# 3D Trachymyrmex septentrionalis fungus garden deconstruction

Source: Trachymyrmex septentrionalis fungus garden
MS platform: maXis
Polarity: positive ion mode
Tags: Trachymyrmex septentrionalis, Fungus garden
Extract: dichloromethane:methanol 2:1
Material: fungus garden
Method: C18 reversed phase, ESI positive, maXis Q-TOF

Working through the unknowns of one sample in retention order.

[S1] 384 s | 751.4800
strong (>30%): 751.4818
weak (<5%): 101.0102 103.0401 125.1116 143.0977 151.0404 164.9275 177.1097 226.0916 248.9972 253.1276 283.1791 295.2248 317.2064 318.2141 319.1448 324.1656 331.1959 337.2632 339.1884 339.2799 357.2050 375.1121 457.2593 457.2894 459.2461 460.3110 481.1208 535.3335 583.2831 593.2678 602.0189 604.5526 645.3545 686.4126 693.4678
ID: Best ion formula, uncertain: C36H72NaO14+. This scan alone may not settle the call.

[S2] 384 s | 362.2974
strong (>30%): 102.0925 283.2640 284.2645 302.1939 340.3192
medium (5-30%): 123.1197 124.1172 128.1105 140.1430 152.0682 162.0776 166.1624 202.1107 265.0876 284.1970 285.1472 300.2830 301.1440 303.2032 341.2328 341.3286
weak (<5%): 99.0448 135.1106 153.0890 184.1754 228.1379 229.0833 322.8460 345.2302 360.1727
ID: Small ions: 140.1430 C9H18N+, 102.0925 C5H12NO+. Formula: undetermined. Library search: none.

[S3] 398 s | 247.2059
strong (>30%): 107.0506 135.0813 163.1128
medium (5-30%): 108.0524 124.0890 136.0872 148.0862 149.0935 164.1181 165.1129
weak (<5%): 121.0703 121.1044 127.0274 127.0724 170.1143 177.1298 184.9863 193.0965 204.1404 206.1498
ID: Best ion formula, uncertain: C17H27O+.
Assigned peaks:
  m/z 107.0506 C7H7O+
  m/z 135.0813 C9H11O+
  m/z 163.1128 C11H15O+ (C6H12 lost)

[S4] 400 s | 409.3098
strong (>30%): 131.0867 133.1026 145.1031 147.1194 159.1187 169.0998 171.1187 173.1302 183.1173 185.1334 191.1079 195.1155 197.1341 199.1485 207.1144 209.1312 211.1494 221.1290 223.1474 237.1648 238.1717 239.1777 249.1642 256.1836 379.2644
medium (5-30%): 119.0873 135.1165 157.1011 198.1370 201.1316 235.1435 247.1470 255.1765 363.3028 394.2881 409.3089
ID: Best ion formula, uncertain: C28H41O2+.
Assigned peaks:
  m/z 131.0867 C10H11+
  m/z 133.1026 C10H13+
  m/z 135.1165 C10H15+
  m/z 157.1011 C12H13+
  m/z 183.1173 C14H15+
  m/z 185.1334 C14H17+
  m/z 191.1079 C12H15O2+
  m/z 197.1341 C15H17+
  m/z 199.1485 C15H19+
  m/z 211.1494 C16H19+
  m/z 223.1474 C17H19+
  m/z 237.1648 C18H21+
  m/z 238.1717 C18H22+•
  m/z 249.1642 C19H21+
  m/z 255.1765 C18H23O+
  m/z 256.1836 C18H24O+•
  m/z 379.2644 C26H35O2+ (C2H6 lost)
  m/z 394.2881 C27H38O2+•
  m/z 409.3089 precursor

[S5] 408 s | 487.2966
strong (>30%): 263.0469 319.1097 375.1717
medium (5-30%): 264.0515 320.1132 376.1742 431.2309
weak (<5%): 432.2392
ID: [M+H]+ of C29H43O4P; best candidate, uncertain: CC(C)(C)c1cc2c(c(C(C)(C)C)c1)OP(=O)(O)Oc1c(cc(C(C)(C)C)cc1C(C)(C)C)C2. Likely class: Organic phosphoric acids and derivatives.
Chance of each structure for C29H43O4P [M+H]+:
  CC(C)(C)c1cc2c(c(C(C)(C)C)c1)OP(=O)(O)Oc1c(cc(C(C)(C)C)cc1C(C)(C)C)C2, p=0.58
  other, p=0.42
Assigned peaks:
  m/z 263.0469 C13H12O4P+
  m/z 319.1097 C17H20O4P+
  m/z 375.1717 C21H28O4P+

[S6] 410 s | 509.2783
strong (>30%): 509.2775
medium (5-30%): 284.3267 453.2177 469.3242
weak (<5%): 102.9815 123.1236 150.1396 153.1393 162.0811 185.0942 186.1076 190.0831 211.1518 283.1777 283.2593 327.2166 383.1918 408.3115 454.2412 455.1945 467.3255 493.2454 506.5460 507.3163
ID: Best ion formula, uncertain: C29H43NaO4P+. This ion alone may not settle the call.

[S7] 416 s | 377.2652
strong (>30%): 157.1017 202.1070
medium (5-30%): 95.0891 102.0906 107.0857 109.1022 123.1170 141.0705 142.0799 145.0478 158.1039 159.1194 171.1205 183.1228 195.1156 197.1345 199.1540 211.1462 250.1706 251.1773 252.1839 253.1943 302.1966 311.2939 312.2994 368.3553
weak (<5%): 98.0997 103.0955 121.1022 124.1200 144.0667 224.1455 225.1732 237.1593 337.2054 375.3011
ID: The ion is C21H38NaO4+. This ion alone may not settle the call.

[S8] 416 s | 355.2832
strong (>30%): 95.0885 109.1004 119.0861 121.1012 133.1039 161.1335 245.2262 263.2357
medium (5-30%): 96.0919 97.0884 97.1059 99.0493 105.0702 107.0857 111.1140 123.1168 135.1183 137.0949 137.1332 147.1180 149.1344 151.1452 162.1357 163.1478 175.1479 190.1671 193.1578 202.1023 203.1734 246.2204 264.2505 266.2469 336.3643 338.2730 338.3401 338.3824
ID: The ion is C21H39O4+. Likely class: Fatty Acyls.
Assigned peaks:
  m/z 105.0702 C8H9+
  m/z 107.0857 C8H11+
  m/z 119.0861 C9H11+
  m/z 121.1012 C9H13+
  m/z 123.1168 C9H15+
  m/z 135.1183 C10H15+
  m/z 137.1332 C10H17+
  m/z 147.1180 C11H15+
  m/z 161.1335 C12H17+
  m/z 163.1478 C12H19+
  m/z 175.1479 C13H19+
  m/z 245.2262 C18H29+
